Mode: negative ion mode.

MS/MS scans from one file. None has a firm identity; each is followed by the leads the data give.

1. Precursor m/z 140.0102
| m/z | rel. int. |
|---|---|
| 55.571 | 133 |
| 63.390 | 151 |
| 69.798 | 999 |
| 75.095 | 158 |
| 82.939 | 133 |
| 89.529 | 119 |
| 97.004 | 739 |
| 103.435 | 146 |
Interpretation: Likely formula C4H3N3O3 ([M-H]-, ion C4H2N3O3-). Some main peaks are unassigned, so the spectrum may be mixed.

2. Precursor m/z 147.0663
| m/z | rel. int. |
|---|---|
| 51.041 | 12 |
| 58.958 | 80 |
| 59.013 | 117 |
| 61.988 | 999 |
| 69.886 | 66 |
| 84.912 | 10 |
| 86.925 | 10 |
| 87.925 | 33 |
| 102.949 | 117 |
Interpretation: The ion is C6H11O4-. Some main peaks are unassigned, so the spectrum may be mixed.

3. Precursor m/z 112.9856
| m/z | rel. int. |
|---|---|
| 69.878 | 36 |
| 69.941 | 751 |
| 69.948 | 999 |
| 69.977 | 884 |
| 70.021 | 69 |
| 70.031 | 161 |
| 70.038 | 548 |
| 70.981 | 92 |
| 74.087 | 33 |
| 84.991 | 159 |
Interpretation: Tentative composition C2F3O2-. Some main peaks are unassigned, so the spectrum may be mixed.

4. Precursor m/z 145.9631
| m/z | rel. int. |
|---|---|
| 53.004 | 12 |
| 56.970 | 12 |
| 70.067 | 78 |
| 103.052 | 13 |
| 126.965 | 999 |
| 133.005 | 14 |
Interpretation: Reads as inorganic or metal-containing ion.

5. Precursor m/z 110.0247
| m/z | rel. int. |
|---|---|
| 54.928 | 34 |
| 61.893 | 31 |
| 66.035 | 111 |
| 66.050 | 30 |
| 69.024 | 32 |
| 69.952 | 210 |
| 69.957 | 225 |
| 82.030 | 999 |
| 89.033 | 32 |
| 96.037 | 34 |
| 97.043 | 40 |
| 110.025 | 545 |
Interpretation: [M-H]- of C5H5NO2; best candidate, uncertain: 2,3-Dihydroxypyridine, Oc1cccnc1O.
Structure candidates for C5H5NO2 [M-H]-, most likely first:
- 2,3-Dihydroxypyridine, Oc1cccnc1O, p=0.61
- 2,5-Dihydroxypyridine, Oc1ccc(O)nc1, p=0.09
- 3,4-dihydroxypyridine, Oc1ccncc1O, p=0.07
- something else, p=0.23
Peak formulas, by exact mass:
- m/z 66.035 C4H4N- (loss of CO2)
- m/z 82.030 C4H4NO- (loss of CO)
- m/z 110.025 C5H4NO2- (precursor)

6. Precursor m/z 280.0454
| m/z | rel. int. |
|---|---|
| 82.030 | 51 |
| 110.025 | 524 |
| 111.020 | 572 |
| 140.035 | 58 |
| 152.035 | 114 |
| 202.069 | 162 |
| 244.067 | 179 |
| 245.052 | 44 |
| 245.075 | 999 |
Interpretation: No confident match or formula.

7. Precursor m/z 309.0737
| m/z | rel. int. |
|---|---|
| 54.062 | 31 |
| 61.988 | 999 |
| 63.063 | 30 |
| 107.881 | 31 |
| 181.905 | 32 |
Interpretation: Candidate ion formulas, none certain: C13H13N2O7- 0.10.

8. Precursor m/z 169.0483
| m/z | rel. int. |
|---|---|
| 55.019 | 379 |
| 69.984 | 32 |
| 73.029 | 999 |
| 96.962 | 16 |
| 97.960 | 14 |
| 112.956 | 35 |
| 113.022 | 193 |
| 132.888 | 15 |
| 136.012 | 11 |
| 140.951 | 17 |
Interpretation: No annotation.

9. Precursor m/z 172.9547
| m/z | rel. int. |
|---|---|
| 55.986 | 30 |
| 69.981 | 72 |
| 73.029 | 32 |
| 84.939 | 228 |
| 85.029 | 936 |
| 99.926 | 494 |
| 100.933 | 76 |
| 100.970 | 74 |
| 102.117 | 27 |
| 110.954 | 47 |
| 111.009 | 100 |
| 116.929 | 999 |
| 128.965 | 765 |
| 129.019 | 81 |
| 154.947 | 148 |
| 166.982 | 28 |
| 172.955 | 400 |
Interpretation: Reads as inorganic or metal-containing ion.

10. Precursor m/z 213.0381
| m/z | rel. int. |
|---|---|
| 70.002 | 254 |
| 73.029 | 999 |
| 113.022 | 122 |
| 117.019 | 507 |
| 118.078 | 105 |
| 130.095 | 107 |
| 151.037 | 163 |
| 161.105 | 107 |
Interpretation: No annotation.

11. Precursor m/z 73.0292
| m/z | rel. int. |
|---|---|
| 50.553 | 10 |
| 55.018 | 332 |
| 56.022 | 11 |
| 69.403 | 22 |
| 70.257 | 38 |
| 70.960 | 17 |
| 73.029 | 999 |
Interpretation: Tentative composition C3H5O2-.
Structure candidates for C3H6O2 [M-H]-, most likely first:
- propionate, CCC(=O)O, p=0.41
- something else, p=0.59
Peak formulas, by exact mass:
- m/z 55.018 C3H3O- (loss of H2O)
- m/z 73.029 C3H5O2- (precursor)

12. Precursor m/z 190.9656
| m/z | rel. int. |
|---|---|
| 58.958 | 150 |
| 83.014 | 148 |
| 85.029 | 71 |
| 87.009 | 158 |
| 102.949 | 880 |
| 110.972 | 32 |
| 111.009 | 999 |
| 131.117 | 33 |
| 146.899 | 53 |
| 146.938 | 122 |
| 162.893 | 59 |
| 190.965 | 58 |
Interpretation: Tentative composition C5H3O6S-. This spectrum alone may not be enough to confirm it.
Peak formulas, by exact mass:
- m/z 83.014 C4H3O2- (loss of CO4S)
- m/z 87.009 C3H3O3- (loss of C2O3S)
- m/z 111.009 C5H3O3- (loss of SO3)
- m/z 190.965 C5H3O6S- (precursor)

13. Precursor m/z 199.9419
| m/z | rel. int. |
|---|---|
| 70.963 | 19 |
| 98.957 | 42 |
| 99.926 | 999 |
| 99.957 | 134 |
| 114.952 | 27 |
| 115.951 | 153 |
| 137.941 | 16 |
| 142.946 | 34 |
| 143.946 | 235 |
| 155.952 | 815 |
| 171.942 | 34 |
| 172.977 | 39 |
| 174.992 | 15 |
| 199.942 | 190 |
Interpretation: Reads as inorganic or metal-containing ion.

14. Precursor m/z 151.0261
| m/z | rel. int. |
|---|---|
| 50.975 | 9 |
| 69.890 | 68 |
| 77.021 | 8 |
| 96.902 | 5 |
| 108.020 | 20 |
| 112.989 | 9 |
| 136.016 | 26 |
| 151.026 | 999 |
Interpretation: Tentative composition C5H3N4O2-.

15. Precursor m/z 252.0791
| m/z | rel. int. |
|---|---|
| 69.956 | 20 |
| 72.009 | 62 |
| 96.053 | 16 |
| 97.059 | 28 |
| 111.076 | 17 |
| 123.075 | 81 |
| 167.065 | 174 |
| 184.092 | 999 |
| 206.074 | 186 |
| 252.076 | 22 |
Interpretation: Precursor loses CH2O2 to 206.074.

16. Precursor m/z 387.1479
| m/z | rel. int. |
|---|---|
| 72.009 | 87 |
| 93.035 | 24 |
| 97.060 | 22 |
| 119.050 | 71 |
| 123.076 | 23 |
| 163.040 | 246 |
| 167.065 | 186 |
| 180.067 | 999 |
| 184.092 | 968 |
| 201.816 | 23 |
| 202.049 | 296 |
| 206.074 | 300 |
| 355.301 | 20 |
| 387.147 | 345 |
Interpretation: No annotation.
